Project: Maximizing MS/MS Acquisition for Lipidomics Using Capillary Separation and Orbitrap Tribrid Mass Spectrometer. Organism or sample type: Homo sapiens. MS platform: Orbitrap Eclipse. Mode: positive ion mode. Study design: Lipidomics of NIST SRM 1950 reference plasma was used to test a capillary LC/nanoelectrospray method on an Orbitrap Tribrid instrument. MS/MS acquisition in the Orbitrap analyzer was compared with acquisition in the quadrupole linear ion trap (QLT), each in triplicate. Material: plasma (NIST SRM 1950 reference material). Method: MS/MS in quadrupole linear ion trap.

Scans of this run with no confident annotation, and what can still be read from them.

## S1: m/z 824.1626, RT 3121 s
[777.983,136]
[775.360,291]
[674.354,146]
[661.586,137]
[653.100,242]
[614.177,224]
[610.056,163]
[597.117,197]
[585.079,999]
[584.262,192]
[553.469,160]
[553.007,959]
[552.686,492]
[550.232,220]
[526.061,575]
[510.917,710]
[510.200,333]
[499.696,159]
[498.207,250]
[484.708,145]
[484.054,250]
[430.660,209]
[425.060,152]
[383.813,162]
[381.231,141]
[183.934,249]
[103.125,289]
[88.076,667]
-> No confident formula. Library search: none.

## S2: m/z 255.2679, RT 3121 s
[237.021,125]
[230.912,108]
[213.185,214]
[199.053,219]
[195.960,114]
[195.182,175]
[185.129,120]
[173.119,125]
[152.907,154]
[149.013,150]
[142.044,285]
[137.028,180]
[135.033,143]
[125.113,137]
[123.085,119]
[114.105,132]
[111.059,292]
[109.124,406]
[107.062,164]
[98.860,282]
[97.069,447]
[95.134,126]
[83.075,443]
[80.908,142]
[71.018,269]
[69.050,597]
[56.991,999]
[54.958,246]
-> No confident formula. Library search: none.

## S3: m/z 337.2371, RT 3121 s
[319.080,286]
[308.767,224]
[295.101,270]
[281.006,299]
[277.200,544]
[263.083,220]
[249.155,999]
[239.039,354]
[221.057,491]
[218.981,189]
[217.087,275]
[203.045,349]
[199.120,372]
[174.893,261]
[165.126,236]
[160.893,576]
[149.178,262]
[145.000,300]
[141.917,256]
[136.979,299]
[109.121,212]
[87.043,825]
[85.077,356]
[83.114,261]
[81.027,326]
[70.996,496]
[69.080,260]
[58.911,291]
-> Ion formula probably C20H33O4+. Some main peaks are unassigned, so the spectrum may be mixed.

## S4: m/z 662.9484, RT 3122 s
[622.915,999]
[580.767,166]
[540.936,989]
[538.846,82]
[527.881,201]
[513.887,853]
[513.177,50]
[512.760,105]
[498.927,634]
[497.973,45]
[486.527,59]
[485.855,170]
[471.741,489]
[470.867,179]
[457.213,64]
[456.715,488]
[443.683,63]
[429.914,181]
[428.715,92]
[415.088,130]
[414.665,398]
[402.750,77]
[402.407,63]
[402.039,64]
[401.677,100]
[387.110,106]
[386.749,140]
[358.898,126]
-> Likely inorganic or metal-containing ion. Estimated probability 0.65.

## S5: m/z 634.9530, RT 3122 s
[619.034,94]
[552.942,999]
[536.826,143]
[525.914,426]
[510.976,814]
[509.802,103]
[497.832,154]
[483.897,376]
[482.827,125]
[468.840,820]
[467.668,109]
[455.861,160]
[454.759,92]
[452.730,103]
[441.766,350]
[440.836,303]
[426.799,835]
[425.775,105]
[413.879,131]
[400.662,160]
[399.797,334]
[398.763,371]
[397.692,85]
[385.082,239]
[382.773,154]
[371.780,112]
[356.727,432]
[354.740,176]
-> Likely inorganic or metal-containing ion. Estimated probability 0.65.

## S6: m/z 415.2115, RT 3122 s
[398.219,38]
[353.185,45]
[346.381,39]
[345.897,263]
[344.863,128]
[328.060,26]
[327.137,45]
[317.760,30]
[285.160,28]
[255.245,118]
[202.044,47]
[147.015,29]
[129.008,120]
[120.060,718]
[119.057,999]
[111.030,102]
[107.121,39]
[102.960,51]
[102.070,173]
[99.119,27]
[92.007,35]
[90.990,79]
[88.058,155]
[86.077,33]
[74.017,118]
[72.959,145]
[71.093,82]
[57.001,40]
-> Ion formula probably C24H31O6+. This scan alone may not settle the call. Some main peaks are unassigned, so the spectrum may be mixed.

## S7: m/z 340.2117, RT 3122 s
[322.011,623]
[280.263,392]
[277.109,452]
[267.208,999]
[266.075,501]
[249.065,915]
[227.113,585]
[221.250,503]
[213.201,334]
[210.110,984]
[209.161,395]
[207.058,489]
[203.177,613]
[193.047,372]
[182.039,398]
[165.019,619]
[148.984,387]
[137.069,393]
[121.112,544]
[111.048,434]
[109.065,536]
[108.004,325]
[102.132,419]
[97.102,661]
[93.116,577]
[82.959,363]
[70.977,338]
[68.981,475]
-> Ion formula probably C18H30NO5+.

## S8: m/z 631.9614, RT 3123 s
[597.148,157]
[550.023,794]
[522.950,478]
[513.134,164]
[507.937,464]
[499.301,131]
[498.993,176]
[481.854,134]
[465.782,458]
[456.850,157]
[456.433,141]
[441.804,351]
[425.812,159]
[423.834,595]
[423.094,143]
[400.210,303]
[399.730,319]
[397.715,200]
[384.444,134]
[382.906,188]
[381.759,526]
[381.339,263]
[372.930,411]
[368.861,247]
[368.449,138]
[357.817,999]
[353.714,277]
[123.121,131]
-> Likely inorganic or metal-containing ion. Estimated probability 0.65.

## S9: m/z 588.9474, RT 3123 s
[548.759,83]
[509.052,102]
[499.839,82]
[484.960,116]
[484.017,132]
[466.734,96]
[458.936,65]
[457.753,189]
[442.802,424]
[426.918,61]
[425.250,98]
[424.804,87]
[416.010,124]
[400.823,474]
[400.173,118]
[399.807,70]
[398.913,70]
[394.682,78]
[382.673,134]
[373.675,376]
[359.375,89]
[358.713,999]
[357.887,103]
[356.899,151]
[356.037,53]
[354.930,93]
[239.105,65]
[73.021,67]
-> Likely inorganic or metal-containing ion. Estimated probability 0.65.

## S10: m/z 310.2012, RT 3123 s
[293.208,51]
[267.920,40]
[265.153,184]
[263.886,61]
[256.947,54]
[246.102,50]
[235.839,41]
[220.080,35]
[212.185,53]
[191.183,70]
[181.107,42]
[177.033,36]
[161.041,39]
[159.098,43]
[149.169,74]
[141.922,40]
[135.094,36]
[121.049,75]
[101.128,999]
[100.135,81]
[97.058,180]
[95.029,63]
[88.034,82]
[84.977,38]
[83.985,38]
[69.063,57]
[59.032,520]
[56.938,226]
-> Ion formula probably C17H28NO4+. Some main peaks are unassigned, so the spectrum may be mixed.

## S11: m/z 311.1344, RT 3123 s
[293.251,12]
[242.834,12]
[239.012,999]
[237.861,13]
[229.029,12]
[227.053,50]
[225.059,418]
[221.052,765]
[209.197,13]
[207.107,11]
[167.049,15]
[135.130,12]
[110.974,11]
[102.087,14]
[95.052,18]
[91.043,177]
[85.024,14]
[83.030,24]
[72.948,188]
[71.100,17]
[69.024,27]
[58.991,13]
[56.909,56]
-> Likely siloxane background ion. This scan alone may not settle the call. Estimated probability 0.93.

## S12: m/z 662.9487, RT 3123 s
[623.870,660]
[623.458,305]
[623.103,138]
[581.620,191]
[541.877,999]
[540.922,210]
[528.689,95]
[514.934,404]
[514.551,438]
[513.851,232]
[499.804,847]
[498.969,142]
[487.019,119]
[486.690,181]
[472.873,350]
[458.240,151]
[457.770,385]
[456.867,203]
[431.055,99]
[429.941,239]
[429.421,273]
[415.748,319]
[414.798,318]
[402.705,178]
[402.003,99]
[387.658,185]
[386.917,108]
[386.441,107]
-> Likely inorganic or metal-containing ion. Estimated probability 0.65.

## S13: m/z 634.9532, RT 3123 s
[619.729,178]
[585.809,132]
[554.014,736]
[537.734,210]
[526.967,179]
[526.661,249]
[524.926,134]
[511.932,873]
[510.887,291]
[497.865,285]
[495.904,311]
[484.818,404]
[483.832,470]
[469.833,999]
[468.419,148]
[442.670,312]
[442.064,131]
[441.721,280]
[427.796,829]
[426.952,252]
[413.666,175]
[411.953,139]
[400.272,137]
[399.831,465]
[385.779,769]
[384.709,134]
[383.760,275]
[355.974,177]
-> Likely inorganic or metal-containing ion. Estimated probability 0.65.

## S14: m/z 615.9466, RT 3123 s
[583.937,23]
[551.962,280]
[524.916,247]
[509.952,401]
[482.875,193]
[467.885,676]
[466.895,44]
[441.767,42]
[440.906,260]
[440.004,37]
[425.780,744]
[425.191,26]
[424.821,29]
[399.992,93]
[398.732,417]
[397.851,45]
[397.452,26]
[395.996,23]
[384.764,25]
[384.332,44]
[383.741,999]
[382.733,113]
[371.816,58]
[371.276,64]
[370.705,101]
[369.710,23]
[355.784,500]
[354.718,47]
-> Likely inorganic or metal-containing ion. Estimated probability 0.65.

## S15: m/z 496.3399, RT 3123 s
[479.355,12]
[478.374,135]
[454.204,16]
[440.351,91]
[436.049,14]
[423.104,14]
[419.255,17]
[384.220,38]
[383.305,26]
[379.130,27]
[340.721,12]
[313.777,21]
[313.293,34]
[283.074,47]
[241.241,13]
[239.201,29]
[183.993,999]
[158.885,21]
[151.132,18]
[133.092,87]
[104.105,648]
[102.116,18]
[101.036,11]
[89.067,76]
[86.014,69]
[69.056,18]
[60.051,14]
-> Ion formula C24H51NO7P+; adduct and structure open.
